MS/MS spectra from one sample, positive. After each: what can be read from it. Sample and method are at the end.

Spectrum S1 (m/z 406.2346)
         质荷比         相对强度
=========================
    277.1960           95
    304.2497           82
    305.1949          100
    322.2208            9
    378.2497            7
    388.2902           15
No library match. Ranked ion formulas (unconfirmed): C19H37NO6P+, score 0.21. Elutes at 9.6 min.

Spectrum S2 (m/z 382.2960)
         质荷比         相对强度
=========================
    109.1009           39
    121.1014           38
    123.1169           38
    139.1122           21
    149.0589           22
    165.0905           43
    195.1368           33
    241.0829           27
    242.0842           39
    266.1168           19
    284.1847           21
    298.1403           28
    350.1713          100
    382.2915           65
Tentative composition C22H40NO4+. This scan alone may not settle the call. Elutes at 9.6 min.

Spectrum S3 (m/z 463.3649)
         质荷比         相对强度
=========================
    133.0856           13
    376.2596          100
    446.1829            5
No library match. Ranked ion formulas (unconfirmed): C26H47N4O3+, score 0.10. Elutes at 9.7 min.

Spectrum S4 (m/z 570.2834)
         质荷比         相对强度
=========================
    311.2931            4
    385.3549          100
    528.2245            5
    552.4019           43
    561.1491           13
Composition C28H45NO9P+; not identified further. This scan alone may not settle the call. Some main peaks are unassigned, so the spectrum may be mixed. Elutes at 9.9 min.

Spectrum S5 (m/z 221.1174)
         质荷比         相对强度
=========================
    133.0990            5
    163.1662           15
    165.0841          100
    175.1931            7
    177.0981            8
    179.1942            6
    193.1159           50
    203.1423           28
Composition C13H17O3+; not identified further. This scan alone may not settle the call. Some main peaks are unassigned, so the spectrum may be mixed. Elutes at 10.1 min.

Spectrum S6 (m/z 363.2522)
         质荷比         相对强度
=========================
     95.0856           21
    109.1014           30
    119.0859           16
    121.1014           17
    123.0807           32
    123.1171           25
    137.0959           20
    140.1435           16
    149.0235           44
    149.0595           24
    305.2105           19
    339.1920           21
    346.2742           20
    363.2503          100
Tentative composition C22H35O4+. This spectrum alone may not be enough to confirm it. Elutes at 10.3 min.
Fragment ions: 363.2503 precursor | 305.2105 C19H29O3+ (C3H6O lost) | 149.0595 C9H9O2+ | 149.0235 C8H5O3+ | 137.0959 C9H13O+ | 123.1171 C9H15+ | 123.0807 C8H11O+ | 121.1014 C9H13+ | 119.0859 C9H11+ | 109.1014 C8H13+ | 95.0856 C7H11+

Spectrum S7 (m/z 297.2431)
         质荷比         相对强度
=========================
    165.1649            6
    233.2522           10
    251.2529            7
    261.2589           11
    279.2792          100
Composition C18H33O3+; not identified further. This scan alone may not settle the call. Some main peaks are unassigned, so the spectrum may be mixed. Elutes at 10.5 min.

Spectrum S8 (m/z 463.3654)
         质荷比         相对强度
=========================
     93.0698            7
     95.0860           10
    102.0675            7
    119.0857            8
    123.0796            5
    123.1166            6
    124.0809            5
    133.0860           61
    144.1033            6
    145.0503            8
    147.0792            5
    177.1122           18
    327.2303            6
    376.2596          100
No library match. No confident formula. Small ions: 144.1033 C7H14NO2+, 123.1166 C9H15+, 119.0857 C9H11+, 95.0860 C7H11+, 93.0698 C7H9+. Elutes at 10.7 min.

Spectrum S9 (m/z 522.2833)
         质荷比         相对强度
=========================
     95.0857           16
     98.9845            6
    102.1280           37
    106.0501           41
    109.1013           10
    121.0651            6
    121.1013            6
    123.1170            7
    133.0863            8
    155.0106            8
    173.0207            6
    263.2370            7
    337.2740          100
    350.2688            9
Likely the lipid LPS 18:2 (C24H44NO9P, [M+H]+). Elutes at 10.7 min.
Fragment ions: 350.2688 C21H36NO3+ (C3H9O6P lost) | 337.2740 C21H37O3+ (C3H8NO6P lost) | 263.2370 C18H31O+ | 173.0207 C3H10O6P+ | 155.0106 C3H8O5P+ | 133.0863 C6H13O3+ | 123.1170 C9H15+ | 121.1013 C9H13+ | 121.0651 C8H9O+ | 109.1013 C8H13+ | 106.0501 C3H8NO3+ | 102.1280 C6H16N+ | 98.9845 H4O4P+ | 95.0857 C7H11+

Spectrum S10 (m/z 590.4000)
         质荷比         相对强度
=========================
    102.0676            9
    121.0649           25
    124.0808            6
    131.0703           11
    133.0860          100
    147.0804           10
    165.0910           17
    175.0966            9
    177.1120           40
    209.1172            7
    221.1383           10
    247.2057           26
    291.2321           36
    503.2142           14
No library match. Ranked ion formulas (unconfirmed): C29H56N3O9+, score 0.19. Elutes at 10.7 min.

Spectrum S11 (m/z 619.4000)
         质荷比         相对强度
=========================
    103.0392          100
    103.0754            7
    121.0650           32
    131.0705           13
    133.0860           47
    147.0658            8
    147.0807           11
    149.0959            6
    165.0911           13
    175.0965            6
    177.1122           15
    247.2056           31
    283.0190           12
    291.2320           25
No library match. Ranked ion formulas (unconfirmed): C39H55O6+, score 0.20; C36H59O6S+, score 0.13. Small ions: 103.0392 C4H7O3+. Elutes at 10.8 min.

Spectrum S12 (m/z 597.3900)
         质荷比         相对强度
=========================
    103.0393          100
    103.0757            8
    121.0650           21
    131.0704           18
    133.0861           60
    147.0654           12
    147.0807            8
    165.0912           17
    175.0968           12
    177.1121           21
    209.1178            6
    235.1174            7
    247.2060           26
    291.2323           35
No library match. Ranked ion formulas (unconfirmed): C33H58O7P+, score 0.30. Small ions: 103.0393 C4H7O3+. Elutes at 10.8 min.

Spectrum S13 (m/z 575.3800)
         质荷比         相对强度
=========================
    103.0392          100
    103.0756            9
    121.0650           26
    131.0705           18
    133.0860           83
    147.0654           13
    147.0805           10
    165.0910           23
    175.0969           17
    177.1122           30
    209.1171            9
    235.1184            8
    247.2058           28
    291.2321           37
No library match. Ranked ion formulas (unconfirmed): C30H55O10+, score 0.26. Small ions: 103.0392 C4H7O3+. Elutes at 10.8 min.

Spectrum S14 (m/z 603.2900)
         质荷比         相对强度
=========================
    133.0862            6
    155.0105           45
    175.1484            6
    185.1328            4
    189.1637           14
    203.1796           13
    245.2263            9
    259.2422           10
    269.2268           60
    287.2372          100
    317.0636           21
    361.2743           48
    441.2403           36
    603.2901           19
Tentatively the lipid LPI 20:4 (C29H49O12P, [M+H-H2O]+). Elutes at 10.8 min.
Fragment ions: 603.2901 precursor | 441.2403 C23H38O6P+ (C6H10O5 lost) | 361.2743 C23H37O3+ | 287.2372 C20H31O+ | 269.2268 C20H29+ | 259.2422 C19H31+ | 245.2263 C18H29+ | 203.1796 C15H23+ | 189.1637 C14H21+ | 185.1328 C14H17+ | 175.1484 C13H19+ | 155.0105 C3H8O5P+ | 133.0862 C6H13O3+

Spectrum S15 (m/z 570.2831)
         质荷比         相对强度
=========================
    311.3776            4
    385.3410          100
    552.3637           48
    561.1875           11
Composition C28H45NO9P+; not identified further. This scan alone may not settle the call. Some main peaks are unassigned, so the spectrum may be mixed. Elutes at 10.9 min.

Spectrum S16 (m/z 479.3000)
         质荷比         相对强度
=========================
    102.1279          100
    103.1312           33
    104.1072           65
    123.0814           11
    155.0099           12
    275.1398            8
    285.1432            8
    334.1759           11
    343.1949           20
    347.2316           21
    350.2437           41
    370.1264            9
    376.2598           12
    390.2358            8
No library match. No confident formula. Small ions: 123.0814 C8H11O+, 104.1072 C5H14NO+, 102.1279 C6H16N+. Commonly read as 104.1072 (choline), though other structures fit. Elutes at 11.0 min.

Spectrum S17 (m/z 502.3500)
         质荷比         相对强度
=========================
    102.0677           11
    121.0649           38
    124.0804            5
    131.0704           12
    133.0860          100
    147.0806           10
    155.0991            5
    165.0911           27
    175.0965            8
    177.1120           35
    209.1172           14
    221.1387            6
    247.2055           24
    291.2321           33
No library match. Ranked ion formulas (unconfirmed): C30H48NO5+, score 0.28. Elutes at 11.0 min.

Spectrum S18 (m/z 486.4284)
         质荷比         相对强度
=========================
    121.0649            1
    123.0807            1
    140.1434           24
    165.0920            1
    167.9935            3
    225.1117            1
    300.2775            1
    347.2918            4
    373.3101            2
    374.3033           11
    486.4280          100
Tentative composition C28H52N7+. Elutes at 11.0 min.
Candidates for C28H51N7 [M+H]+, with the chance of each: CCCCCCCCN(c1nc(N2CCCC2)nc(N2CCCC2)n1)C1CC(C)(C)NC(C)(C)C1, p=0.34 | not listed, p=0.66
Fragment ions: 486.4280 precursor | 374.3033 C20H36N7+ (C8H16 lost) | 373.3101 C21H37N6+ (C7H15N lost) | 347.2918 C19H35N6+ (C9H17N lost) | 140.1434 C9H18N+

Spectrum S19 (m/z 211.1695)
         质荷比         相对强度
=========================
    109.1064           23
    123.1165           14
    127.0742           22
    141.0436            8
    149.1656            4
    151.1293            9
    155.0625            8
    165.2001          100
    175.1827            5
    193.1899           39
Composition C13H23O2+; not identified further. This scan alone may not settle the call. Some main peaks are unassigned, so the spectrum may be mixed. Elutes at 11.1 min.

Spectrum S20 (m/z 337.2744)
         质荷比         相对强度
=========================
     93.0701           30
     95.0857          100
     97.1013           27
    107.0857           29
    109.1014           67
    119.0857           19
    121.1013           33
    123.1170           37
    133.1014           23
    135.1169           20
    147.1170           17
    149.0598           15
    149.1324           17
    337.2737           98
Likely the lipid MG 18:2 (C21H38O4, [M+H-H2O]+). Elutes at 11.1 min.
Fragment ions: 337.2737 precursor | 149.1324 C11H17+ (C10H20O3 lost) | 149.0598 C9H9O2+ (C12H28O lost) | 147.1170 C11H15+ (C10H22O3 lost) | 135.1169 C10H15+ | 133.1014 C10H13+ | 123.1170 C9H15+ | 121.1013 C9H13+ | 119.0857 C9H11+ | 109.1014 C8H13+ | 107.0857 C8H11+ | 97.1013 C7H13+ | 95.0857 C7H11+ | 93.0701 C7H9+

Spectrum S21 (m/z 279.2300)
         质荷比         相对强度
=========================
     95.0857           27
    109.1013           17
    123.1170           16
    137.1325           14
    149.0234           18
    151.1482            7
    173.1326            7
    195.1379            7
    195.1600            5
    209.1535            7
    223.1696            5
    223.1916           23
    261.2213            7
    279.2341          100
Tentative composition C18H31O2+. Elutes at 11.2 min.
Fragment ions: 279.2341 precursor | 261.2213 C18H29O+ (H2O lost) | 223.1696 C14H23O2+ (C4H8 lost) | 209.1535 C13H21O2+ (C5H10 lost) | 195.1379 C12H19O2+ (C6H12 lost) | 151.1482 C11H19+ (C7H12O2 lost) | 137.1325 C10H17+ (C8H14O2 lost) | 123.1170 C9H15+ (C9H16O2 lost) | 109.1013 C8H13+ (C10H18O2 lost) | 95.0857 C7H11+ (C11H20O2 lost)

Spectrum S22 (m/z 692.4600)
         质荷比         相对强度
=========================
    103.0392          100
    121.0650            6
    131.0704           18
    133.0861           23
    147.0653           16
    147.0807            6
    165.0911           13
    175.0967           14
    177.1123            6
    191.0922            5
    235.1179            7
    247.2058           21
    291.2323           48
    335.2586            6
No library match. Ranked ion formulas (unconfirmed): C35H66NO12+, score 0.08. Small ions: 103.0392 C4H7O3+. Elutes at 11.3 min.

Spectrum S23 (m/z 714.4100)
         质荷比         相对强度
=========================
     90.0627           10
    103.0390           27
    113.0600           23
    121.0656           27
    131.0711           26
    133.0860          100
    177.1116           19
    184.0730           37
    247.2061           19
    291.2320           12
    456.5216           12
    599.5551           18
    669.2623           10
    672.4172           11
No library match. No confident formula. Small ions: 121.0656 C8H9O+, 103.0390 C4H7O3+. Elutes at 11.3 min.

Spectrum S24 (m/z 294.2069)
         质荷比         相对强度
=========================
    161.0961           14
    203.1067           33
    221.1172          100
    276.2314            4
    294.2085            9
Ion C17H28NO3+, likely [M+NH4]+ of C17H24O3; structure open. Likely class: Benzene and substituted derivatives. Elutes at 11.4 min.
Fragment ions: 294.2085 precursor | 221.1172 C13H17O3+ (C4H11N lost) | 161.0961 C11H13O+ (C6H15NO2 lost)

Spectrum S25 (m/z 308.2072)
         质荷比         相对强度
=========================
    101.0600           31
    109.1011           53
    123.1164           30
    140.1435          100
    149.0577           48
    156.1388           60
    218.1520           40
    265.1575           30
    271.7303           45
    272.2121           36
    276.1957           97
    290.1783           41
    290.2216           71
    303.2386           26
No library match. No confident formula. Small ions: 140.1435 C9H18N+, 109.1011 C8H13+. Elutes at 11.4 min.

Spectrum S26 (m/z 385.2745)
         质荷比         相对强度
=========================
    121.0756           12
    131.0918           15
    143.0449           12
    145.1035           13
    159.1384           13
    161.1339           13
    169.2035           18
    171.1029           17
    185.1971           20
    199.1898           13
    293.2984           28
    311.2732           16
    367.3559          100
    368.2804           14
Composition C25H37O3+; not identified further. This scan alone may not settle the call. Some main peaks are unassigned, so the spectrum may be mixed. Elutes at 11.6 min.

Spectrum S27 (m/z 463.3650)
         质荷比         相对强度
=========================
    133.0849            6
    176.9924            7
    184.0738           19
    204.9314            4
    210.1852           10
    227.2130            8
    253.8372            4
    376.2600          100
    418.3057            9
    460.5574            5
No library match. Ranked ion formulas (unconfirmed): C26H47N4O3+, score 0.15. Elutes at 11.8 min.

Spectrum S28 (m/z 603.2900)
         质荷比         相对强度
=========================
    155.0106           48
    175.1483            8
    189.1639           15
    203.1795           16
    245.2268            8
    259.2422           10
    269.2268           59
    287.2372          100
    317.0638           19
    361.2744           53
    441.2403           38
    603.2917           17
Tentatively the lipid LPI 20:4 (C29H49O12P, [M+H-H2O]+). Elutes at 11.8 min.
Fragment ions: 603.2917 precursor | 441.2403 C23H38O6P+ (C6H10O5 lost) | 361.2744 C23H37O3+ | 287.2372 C20H31O+ | 269.2268 C20H29+ | 259.2422 C19H31+ | 245.2268 C18H29+ | 203.1795 C15H23+ | 189.1639 C14H21+ | 175.1483 C13H19+ | 155.0106 C3H8O5P+

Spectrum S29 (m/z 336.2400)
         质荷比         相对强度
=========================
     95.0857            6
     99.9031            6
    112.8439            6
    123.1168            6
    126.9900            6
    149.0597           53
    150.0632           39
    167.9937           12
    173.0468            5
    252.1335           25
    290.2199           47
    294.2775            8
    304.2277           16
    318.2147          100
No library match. No confident formula. Small ions: 123.1168 C9H15+, 95.0857 C7H11+. Elutes at 11.9 min.

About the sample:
Organism or sample type: Mus musculus; MERS coronavirus
MS platform: LTQ Orbitrap Velos
Study design: Lipidomics of lungs from hDPP4 transgenic mice infected with mouse-adapted icMERS-CoV at two doses, compared with mock-infected controls, sampled on days 2, 4 and 7. The study is part of a multi-omics compendium of host responses to viral infection.
Sample: treatment: icMERS-CoV MA1 infection, 5x10^4 pfu; strain: C57BL/6J-hDPP4; method: lipidomics LC-MS/MS positive mode, LTQ Orbitrap Velos, HSS T3; time: day 2; material: lung; dose: 5x10^4 pfu
Title: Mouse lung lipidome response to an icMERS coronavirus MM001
